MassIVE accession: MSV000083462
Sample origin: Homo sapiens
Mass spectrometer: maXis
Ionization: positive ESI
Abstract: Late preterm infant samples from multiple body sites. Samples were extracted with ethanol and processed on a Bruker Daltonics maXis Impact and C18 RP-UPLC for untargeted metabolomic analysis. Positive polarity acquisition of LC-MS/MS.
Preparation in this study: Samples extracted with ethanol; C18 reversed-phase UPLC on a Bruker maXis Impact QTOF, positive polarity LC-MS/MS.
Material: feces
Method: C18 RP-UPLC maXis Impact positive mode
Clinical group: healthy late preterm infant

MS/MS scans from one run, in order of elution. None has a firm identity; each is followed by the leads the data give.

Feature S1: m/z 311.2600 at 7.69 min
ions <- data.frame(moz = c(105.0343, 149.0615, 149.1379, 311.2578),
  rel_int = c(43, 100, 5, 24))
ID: Ion formula probably C19H35O3+. Another ion of the same compound would help confirm this. Some main peaks are unassigned, so the spectrum may be mixed.

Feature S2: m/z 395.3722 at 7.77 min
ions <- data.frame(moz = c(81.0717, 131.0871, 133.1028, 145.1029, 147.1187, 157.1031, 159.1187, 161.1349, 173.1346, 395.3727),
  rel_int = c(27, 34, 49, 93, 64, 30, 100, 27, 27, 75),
  assignment = c("C6H9+", "C10H11+", "C10H13+", "C11H13+", "C11H15+", "C12H13+", "C12H15+", NA, "C13H17+", "C29H47+ (precursor)"))
ID: Ion formula probably C29H47+. Class: Steroids and steroid derivatives. A better scan would help confirm this. (p = 0.88)

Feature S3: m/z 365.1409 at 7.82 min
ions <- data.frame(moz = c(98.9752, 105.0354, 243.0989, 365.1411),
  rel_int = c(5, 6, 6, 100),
  assignment = c(NA, "C7H5O+", "C13H16NaO3+", NA))
ID: Ion C20H22NaO5+, likely [M+Na]+ of C20H22O5; structure open. Class: Benzene and substituted derivatives. A better scan would help confirm this. (p = 0.83).
Chance of each structure for C20H22O5 [M+Na]+: Di(propylene glycol) dibenzoate, CC(COCC(C)OC(=O)c1ccccc1)OC(=O)c1ccccc1 (23%); 2-(2-benzoyloxypropoxy)propyl benzoate, CC(COC(=O)c1ccccc1)OCC(C)OC(=O)c1ccccc1 (16%); 3-(3-benzoyloxypropoxy)propyl benzoate, O=C(OCCCOCCCOC(=O)c1ccccc1)c1ccccc1 (12%); 2-(1-benzoyloxypropan-2-yloxy)propyl benzoate, CC(COC(=O)c1ccccc1)OC(C)COC(=O)c1ccccc1 (5%); none of these (44%)

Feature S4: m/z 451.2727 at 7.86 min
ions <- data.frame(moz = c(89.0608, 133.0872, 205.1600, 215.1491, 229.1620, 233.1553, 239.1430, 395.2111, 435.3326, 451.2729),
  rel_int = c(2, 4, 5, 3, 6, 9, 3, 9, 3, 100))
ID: Ion formula probably C23H40NaO7+. Another ion of the same compound would help confirm this.

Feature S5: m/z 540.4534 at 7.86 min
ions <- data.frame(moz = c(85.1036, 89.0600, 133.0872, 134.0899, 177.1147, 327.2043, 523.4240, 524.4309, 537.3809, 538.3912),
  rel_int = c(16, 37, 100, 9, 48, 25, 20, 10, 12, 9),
  assignment = c(NA, NA, NA, NA, NA, "C14H31O8+", "C28H59O8+ loss of NH3", NA, NA, NA))
ID: Ion formula probably C28H62NO8+. A better scan would help confirm this. (p = 0.71)

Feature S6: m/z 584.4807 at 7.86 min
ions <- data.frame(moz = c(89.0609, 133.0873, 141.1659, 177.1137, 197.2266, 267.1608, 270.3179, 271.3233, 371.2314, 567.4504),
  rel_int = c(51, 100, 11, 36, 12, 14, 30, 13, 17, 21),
  assignment = c("C4H9O2+", "C6H13O3+", "C10H21+", "C8H17O4+", "C14H29+", "C15H23O4+", "C18H40N+", NA, "C16H35O9+", "C30H63O9+ loss of NH3"))
ID: Ion formula probably C30H66NO9+. A better scan would help confirm this. (p = 0.62)

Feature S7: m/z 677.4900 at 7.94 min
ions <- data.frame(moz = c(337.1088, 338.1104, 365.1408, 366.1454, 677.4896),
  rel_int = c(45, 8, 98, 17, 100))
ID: Ion formula probably C34H70NaO11+. Another ion of the same compound would help confirm this. (p = 0.54)

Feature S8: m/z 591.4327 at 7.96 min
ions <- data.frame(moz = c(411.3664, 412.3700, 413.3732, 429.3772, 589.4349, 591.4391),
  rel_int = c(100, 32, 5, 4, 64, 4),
  assignment = c("C29H47O+", NA, NA, "C29H49O2+", NA, NA))
ID: Ion C35H59O7+, likely [M+H]+ of C35H58O7; structure open. A better scan would help confirm this. (p = 0.76).
Chance of each structure for C35H58O7 [M+H]+: CCC(CCC(C)C1CCC2C3C(=O)C=C4CC(OC5OC(CO)C(O)C(O)C5O)CCC4(C)C3CCC12C)C(C)C (34%); none of these (66%)

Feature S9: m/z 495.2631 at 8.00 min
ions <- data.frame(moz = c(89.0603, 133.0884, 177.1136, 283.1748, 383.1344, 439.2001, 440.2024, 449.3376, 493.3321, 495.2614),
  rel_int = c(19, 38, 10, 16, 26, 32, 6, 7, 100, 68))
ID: Ion formula probably C30H40O4P+. A better scan would help confirm this. Some main peaks are unassigned, so the spectrum may be mixed.

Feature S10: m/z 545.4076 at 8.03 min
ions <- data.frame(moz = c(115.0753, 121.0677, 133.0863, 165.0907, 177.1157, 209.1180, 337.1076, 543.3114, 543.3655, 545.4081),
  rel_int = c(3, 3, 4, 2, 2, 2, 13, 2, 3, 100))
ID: Ion formula probably C28H58NaO8+. Another ion of the same compound would help confirm this.

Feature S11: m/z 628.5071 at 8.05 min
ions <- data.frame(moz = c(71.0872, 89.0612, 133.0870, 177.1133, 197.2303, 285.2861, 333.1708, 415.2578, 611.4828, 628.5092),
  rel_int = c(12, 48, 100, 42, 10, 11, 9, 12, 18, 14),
  assignment = c("C5H11+", "C4H9O2+", "C6H13O3+", "C8H17O4+", NA, NA, NA, "C18H39O10+", NA, NA))
ID: Ion C32H70NO10+, likely [M+NH4]+ of C32H66O10; structure open. A better scan would help confirm this. (p = 0.70).
Chance of each structure for C32H66O10 [M+NH4]+: CCCCCCCCCCCCCCOCCOCCOCCOCCOCCOCCOCCOCCOCCO (30%); CCCCCCCCOCCOCCOCCOCCOCCOCCOCCOCCOCCOCCCCCC (4%); CCCCCCCOCCOCCOCCOCCOCCOCCOCCOCCOCCOCCCCCCC (3%); none of these (63%)

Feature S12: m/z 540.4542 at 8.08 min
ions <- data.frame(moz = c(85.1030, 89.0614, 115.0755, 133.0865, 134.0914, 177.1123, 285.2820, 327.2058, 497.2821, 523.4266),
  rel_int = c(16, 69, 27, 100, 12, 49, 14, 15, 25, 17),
  assignment = c("C6H13+", NA, "C6H11O2+", NA, NA, NA, "C18H37O2+", "C14H31O8+", NA, "C28H59O8+ loss of NH3"))
ID: Ion C28H62NO8+, likely [M+NH4]+ of C28H58O8; structure open. Class: Organooxygen compounds. A better scan would help confirm this. (p = 0.87).
Chance of each structure for C28H58O8 [M+NH4]+: CCCCCCCCCCCCCCOCCOCCOCCOCCOCCOCCOCCO (46%); none of these (54%)

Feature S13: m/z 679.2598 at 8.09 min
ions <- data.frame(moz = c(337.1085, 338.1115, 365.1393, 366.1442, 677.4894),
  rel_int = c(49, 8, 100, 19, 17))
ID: Formula candidates: C33H43O15+ 0.46.

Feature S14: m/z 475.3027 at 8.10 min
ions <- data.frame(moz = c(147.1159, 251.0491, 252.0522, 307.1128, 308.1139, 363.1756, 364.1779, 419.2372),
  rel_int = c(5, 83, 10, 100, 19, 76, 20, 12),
  assignment = c("C11H15+", NA, NA, "C16H20O4P+", NA, "C20H28O4P+", NA, "C24H36O4P+ loss of C4H8"))
ID: Ion C28H44O4P+, likely [M+H]+ of C28H43O4P; structure open. Class: Organic phosphoric acids and derivatives. (p = 0.89).
Chance of each structure for C28H43O4P [M+H]+: bis(2,4-ditert-butylphenyl) hydrogen phosphate, CC(C)(C)c1ccc(OP(=O)(O)Oc2ccc(C(C)(C)C)cc2C(C)(C)C)c(C(C)(C)C)c1 (30%); bis(2,6-ditert-butylphenyl) hydrogen phosphate, CC(C)(C)c1cccc(C(C)(C)C)c1OP(=O)(O)Oc1c(C(C)(C)C)cccc1C(C)(C)C (7%); CC(C)(C)CC(C)(C)c1ccc(OP(=O)(O)Oc2ccc(C(C)(C)CC(C)(C)C)cc2)cc1 (4%); bis(3,5-ditert-butylphenyl) hydrogen phosphate, CC(C)(C)c1cc(OP(=O)(O)Oc2cc(C(C)(C)C)cc(C(C)(C)C)c2)cc(C(C)(C)C)c1 (3%); none of these (56%)

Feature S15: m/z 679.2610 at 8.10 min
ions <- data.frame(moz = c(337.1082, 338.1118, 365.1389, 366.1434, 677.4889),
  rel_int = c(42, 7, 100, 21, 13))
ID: Formula candidates: C33H43O15+ 0.45.

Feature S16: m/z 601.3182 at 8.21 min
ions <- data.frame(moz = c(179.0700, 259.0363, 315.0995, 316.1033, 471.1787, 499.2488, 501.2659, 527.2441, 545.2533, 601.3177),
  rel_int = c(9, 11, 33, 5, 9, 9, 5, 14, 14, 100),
  assignment = c(NA, NA, NA, NA, "C20H33NaO9P+", NA, NA, "C24H41NaO9P+ loss of C4H10O", "C24H43NaO10P+ loss of C4H8", "C28H51NaO10P+ (precursor)"))
ID: Ion C28H51NaO10P+, likely [M+Na]+ of C28H51O10P; structure open. A better scan would help confirm this. (p = 0.72)

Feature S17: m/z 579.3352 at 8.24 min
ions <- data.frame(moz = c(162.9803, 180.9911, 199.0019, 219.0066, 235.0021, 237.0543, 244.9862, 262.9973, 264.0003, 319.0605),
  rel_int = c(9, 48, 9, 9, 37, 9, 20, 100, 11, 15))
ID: Ion formula probably C28H52O10P+. A better scan would help confirm this.

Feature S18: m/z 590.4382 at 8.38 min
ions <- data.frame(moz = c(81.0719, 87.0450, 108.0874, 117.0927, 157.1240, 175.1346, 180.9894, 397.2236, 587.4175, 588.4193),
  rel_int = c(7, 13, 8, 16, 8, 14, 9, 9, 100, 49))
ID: Low-mass fragments fit 87.0450 C4H7O2+, 81.0719 C6H9+.

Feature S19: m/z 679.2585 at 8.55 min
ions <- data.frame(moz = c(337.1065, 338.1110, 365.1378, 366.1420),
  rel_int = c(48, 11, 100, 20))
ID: Formula candidates: C33H43O15+ 0.39; C31H44NaO15+ 0.10.

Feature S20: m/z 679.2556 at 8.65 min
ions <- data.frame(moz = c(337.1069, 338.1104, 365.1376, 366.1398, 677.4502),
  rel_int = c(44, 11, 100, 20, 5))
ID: Formula candidates: C33H43O15+ 0.19; C40H39O10+ 0.12.

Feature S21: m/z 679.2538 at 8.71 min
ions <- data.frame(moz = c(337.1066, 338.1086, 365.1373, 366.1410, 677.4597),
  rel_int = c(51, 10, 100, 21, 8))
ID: Formula candidates: C40H39O10+ 0.12.

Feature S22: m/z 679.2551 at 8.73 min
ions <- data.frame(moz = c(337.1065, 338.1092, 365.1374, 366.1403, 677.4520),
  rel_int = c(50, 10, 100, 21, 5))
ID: Formula candidates: C40H39O10+ 0.22.

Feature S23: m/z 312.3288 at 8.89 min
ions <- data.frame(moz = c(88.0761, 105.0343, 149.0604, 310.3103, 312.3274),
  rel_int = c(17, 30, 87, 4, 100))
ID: Ion formula C20H42NO+; adduct and structure open. A better scan would help confirm this.

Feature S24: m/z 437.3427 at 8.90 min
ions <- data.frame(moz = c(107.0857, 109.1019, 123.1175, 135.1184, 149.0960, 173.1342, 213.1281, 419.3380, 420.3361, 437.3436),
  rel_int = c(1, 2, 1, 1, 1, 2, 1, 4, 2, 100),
  assignment = c("C8H11+", "C8H13+", "C9H15+", "C10H15+", "C10H13O+", "C13H17+", "C15H17O+", NA, NA, "C30H45O2+ (precursor)"))
ID: Ion formula C30H45O2+; adduct and structure open. A better scan would help confirm this. (p = 0.92)

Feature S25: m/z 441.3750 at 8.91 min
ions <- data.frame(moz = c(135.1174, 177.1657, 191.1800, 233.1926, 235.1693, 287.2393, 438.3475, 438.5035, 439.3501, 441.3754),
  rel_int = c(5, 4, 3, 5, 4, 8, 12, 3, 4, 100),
  assignment = c("C10H15+", "C13H21+", "C14H23+", "C16H25O+", "C15H23O2+", "C20H31O+", NA, NA, NA, "C30H49O2+ (precursor)"))
ID: Ion formula probably C30H49O2+. A better scan would help confirm this. (p = 0.85).
Chance of each structure for C30H48O2 [M+H]+: 11-oxo-alpha-amyrin, CC1CCC2(C)CCC3(C)C(=CC(=O)C4C5(C)CCC(O)C(C)(C)C5CCC43C)C2C1C (12%); 11-oxo-beta-amyrin, CC1(C)CCC2(C)CCC3(C)C(=CC(=O)C4C5(C)CCC(O)C(C)(C)C5CCC43C)C2C1 (10%); none of these (78%)

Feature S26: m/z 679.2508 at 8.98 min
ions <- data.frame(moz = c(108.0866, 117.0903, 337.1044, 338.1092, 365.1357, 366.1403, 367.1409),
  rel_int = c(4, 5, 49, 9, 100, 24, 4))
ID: Formula candidates: C38H40NaO10+ 0.13; C29H43O18+ 0.12; C40H39O10+ 0.09.

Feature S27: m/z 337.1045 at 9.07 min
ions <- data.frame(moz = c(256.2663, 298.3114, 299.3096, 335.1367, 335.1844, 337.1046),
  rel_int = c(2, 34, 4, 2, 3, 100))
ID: Ion formula probably C18H18NaO5+. A better scan would help confirm this.

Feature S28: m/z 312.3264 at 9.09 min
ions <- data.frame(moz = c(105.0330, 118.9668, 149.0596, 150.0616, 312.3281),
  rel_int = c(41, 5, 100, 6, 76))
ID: Ion formula C20H42NO+; adduct and structure open. A better scan would help confirm this.

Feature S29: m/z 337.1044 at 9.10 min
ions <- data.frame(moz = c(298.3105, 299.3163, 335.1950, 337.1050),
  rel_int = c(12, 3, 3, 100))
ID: Ion formula probably C18H18NaO5+. A better scan would help confirm this.

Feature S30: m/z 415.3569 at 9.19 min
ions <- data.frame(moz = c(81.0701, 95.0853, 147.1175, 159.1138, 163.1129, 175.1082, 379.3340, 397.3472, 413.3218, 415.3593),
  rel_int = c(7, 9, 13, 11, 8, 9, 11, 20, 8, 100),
  assignment = c("C6H9+", "C7H11+", "C11H15+", NA, "C11H15O+", NA, "C28H43+ loss of 2 H2O", "C28H45O+ loss of H2O", NA, "C28H47O2+ (precursor)"))
ID: Ion C28H47O2+, likely [M+H]+ of C28H46O2; structure open. Class: Steroids and steroid derivatives. (p = 0.82).
Chance of each structure for C28H46O2 [M+H]+: 7-Ketocampesterol, CC(C)C(C)CCC(C)C1CCC2C3C(=O)C=C4CC(O)CCC4(C)C3CCC12C (6%); CC(C)CCCC(C)C1CCC2C3CC(=C=O)C4CC(O)CCC4(C)C3CCC12C (4%); CCC(CCCC1CCC2C3C(=O)C=C4CC(O)CCC4(C)C3CCC12C)C(C)C (4%); CC(C)CCCC(C)C1CCC2C3C(O)C=C4CC(=O)C(C)CC4(C)C3CCC12C (4%); none of these (82%)

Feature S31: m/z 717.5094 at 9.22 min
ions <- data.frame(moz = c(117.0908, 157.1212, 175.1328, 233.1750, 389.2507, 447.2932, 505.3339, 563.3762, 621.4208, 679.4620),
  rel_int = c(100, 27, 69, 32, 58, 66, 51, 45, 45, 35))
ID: Formula candidates: C46H69O6+ 0.21.

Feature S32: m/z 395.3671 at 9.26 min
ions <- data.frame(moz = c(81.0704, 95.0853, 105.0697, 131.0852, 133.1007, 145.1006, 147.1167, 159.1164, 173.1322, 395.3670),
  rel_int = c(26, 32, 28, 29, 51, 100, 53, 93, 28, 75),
  assignment = c("C6H9+", "C7H11+", "C8H9+", "C10H11+", "C10H13+", "C11H13+", "C11H15+", "C12H15+", "C13H17+", "C29H47+ (precursor)"))
ID: Ion formula probably C29H47+. Class: Steroids and steroid derivatives. (p = 0.88).
Chance of each structure: Ikshusterol, CCC(CCC(C)C1CCC2C3C(O)C=C4CC(O)CCC4(C)C3CCC12C)C(C)C as [M+H-2H2O]+ (19%); Stigmast-4-ene-3,6-diol, CCC(CCC(C)C1CCC2C3CC(O)C4=CC(O)CCC4(C)C3CCC12C)C(C)C as [M+H-2H2O]+ (4%); CCC(CCC(C)C1CCC2C3C=CC4=CC=CCC4(C)C3CCC12C)C(C)C as [M+H]+ (4%); none of these (73%)

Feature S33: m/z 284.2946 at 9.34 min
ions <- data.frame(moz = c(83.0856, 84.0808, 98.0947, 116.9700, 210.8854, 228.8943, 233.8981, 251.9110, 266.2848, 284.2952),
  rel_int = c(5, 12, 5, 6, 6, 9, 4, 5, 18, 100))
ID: Ion C18H38NO+, likely [M+H]+ of C18H37NO; structure open.

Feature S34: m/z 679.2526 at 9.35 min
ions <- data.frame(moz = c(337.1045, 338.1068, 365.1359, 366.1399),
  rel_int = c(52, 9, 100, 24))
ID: Formula candidates: C40H39O10+ 0.17.
